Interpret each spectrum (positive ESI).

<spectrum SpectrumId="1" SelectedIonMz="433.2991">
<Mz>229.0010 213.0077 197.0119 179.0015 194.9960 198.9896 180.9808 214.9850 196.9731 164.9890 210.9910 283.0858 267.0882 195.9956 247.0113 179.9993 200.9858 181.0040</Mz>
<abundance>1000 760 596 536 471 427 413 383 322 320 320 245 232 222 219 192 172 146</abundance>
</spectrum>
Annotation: No formula scored well. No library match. Retention time: 5 s.

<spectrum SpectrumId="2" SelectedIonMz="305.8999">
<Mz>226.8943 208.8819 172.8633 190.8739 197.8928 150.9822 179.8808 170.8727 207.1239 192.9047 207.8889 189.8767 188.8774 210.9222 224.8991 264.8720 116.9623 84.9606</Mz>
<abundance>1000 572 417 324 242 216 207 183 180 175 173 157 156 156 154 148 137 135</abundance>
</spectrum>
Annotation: Reads as inorganic or metal-containing ion. This scan alone may not settle the call. Retention time: 21 s.

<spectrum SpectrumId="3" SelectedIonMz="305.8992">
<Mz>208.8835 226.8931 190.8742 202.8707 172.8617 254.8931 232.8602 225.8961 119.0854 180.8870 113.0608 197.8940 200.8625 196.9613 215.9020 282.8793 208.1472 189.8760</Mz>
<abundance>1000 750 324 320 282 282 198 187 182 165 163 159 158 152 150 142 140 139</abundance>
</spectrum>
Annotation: Reads as inorganic or metal-containing ion. This scan alone may not settle the call. Retention time: 22 s.

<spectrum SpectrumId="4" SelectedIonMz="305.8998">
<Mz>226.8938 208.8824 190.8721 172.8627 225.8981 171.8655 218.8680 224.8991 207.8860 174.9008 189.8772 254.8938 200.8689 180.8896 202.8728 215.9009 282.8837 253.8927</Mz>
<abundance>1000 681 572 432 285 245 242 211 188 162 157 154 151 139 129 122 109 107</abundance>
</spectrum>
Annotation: Reads as inorganic or metal-containing ion. Retention time: 27 s.

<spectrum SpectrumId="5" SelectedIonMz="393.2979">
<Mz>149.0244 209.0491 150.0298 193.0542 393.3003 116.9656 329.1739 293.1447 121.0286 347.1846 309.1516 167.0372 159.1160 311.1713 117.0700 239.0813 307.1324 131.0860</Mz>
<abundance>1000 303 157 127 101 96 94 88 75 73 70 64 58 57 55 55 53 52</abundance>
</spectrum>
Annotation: Best ion formula, uncertain: C22H42NaO4+. This spectrum alone may not be enough to confirm it. Retention time: 38 s.

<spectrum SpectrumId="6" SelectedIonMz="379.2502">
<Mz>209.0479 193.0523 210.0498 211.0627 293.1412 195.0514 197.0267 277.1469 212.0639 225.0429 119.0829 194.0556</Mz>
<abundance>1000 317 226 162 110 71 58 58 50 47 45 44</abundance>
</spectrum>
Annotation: Formula candidates: C19H39O5S+, score 0.56. The first would be C19H38O5S as [M+H]+. If C19H39O5S+: main product ions: 293.1412 C13H25O5S+, 277.1469 C13H25O4S+, 211.0627 C7H15O5S+, 209.0479 C7H13O5S+, 193.0523 C7H13O4S+. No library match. Retention time: 42 s.

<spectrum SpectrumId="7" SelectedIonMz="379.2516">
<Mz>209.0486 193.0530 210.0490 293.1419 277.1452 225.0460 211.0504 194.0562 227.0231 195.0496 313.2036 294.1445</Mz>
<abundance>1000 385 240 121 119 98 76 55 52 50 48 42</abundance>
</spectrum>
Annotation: Formula candidates: C19H39O5S+, score 0.09. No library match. Retention time: 79 s.

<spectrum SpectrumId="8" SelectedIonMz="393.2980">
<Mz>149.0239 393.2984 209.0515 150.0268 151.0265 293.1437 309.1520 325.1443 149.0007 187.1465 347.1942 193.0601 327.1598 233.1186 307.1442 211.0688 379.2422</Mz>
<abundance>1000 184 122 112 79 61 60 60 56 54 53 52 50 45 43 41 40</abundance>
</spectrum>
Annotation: Best ion formula, uncertain: C22H42NaO4+. This spectrum alone may not be enough to confirm it. Retention time: 197 s.

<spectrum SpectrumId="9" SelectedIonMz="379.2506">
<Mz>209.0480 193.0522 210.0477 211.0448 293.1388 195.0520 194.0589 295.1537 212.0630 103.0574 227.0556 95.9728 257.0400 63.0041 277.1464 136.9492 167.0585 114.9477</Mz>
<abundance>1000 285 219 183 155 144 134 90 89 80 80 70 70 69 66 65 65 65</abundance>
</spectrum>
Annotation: No formula scored well. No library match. Retention time: 240 s.

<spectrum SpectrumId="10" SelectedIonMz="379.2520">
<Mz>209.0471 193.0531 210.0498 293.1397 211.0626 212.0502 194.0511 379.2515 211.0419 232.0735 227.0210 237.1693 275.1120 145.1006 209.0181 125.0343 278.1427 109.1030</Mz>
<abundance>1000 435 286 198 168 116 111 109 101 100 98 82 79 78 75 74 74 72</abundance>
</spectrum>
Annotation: Small ions: 145.1006 C11H13+, 125.0343 C5H5N2O2+. No formula scored well. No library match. Retention time: 244 s.

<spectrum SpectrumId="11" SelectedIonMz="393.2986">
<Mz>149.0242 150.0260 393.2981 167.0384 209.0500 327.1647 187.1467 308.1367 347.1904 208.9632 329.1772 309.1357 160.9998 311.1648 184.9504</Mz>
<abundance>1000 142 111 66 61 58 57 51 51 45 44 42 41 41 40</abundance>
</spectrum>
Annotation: Best ion formula, uncertain: C24H41O4+. Retention time: 325 s.

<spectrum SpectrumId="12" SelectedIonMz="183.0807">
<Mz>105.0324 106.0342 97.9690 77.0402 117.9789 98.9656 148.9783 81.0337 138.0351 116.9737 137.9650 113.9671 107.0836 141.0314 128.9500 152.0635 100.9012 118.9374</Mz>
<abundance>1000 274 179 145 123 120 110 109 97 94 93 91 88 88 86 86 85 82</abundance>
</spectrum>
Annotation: Tentatively Benzophenone, O=C(c1ccccc1)c1ccccc1 (C13H10O, [M+H]+). Class: Benzene and substituted derivatives. Retention time: 342 s.
Fragment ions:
  81.0337 C5H5O+
  105.0324 C7H5O+ (C6H6 lost)
Ranked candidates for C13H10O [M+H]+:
  58% Benzophenone, O=C(c1ccccc1)c1ccccc1
  3% Atractylodin, CC=CC#CC#CC=Cc1ccco1
  39% something else

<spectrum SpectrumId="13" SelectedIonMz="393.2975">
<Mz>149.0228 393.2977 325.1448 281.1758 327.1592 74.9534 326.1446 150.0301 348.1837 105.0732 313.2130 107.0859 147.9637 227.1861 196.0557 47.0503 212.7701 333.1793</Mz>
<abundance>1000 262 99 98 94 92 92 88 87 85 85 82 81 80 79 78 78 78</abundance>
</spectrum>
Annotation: Best ion formula, uncertain: C22H42NaO4+. This spectrum alone may not be enough to confirm it. Retention time: 423 s.

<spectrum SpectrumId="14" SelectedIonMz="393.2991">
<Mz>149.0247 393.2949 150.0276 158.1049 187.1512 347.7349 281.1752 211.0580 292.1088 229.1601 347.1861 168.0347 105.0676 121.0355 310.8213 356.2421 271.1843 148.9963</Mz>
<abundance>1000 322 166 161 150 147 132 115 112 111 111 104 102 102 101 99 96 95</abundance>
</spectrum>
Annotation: Best ion formula, uncertain: C24H41O4+. Much of the strong signal is not assigned to this ion. Retention time: 485 s.

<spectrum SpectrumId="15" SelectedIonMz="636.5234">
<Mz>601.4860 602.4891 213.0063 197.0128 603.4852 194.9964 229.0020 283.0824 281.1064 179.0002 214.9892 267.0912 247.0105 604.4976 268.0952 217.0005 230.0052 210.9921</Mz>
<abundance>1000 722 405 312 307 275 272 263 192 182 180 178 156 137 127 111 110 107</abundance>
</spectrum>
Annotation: Neutral losses: CH4O to 604.4976, H2O + NH3 to 601.4860. No formula scored well. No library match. Retention time: 495 s.

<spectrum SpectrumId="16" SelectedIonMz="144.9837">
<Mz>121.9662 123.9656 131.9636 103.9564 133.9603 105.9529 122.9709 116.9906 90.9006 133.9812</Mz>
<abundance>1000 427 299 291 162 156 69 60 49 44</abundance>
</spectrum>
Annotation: Reads as inorganic or metal-containing ion. Retention time: 500 s.

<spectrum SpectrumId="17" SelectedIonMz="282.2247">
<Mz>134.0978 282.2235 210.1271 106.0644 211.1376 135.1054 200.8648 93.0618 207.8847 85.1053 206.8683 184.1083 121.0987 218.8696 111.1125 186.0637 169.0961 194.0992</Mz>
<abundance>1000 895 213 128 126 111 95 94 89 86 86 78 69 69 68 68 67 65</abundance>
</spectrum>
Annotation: No formula scored well. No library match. Retention time: 504 s.

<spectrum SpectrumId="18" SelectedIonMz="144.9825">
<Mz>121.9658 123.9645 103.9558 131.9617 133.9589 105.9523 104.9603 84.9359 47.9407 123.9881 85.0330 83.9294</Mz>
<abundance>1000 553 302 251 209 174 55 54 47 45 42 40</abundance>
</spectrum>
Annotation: Reads as inorganic or metal-containing ion. Retention time: 530 s.

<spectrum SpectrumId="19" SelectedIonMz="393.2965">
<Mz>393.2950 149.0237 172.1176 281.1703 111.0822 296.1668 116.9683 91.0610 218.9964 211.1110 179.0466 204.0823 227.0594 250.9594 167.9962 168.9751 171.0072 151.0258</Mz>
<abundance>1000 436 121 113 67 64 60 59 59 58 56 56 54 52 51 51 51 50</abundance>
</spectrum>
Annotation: Best ion formula, uncertain: C22H42NaO4+. This spectrum alone may not be enough to confirm it. Retention time: 557 s.

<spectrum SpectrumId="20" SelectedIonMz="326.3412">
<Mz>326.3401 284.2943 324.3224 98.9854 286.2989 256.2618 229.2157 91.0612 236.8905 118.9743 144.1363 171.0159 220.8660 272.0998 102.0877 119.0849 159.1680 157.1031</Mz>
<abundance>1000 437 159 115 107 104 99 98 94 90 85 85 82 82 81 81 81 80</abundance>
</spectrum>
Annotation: Best ion formula, uncertain: C21H44NO+. Retention time: 562 s.

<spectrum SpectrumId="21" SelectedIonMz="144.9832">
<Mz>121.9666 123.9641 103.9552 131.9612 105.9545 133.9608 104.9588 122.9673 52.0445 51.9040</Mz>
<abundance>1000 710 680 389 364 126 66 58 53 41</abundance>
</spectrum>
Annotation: Reads as inorganic or metal-containing ion. Retention time: 564 s.

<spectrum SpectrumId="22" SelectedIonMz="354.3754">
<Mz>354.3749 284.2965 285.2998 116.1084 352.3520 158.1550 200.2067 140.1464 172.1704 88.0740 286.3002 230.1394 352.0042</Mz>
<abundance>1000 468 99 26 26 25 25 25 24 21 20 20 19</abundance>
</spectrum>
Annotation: Composition C23H48NO+; not identified further. This scan alone may not settle the call. Retention time: 585 s.

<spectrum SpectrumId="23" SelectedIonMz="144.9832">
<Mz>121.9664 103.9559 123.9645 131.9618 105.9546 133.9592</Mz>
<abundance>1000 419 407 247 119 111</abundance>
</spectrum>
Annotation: Reads as inorganic or metal-containing ion. Retention time: 596 s.

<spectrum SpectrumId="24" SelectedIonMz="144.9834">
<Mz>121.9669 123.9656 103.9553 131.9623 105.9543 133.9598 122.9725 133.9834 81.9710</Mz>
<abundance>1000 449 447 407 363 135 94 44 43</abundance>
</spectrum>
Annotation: Reads as inorganic or metal-containing ion. Retention time: 690 s.

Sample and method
MS platform: maXis
This injection: run type: blank; method: maXis, positive mode
Dataset: 137 Standards maXis No Background Positive
Tags: 137 Standards, Calibration Curve
Repository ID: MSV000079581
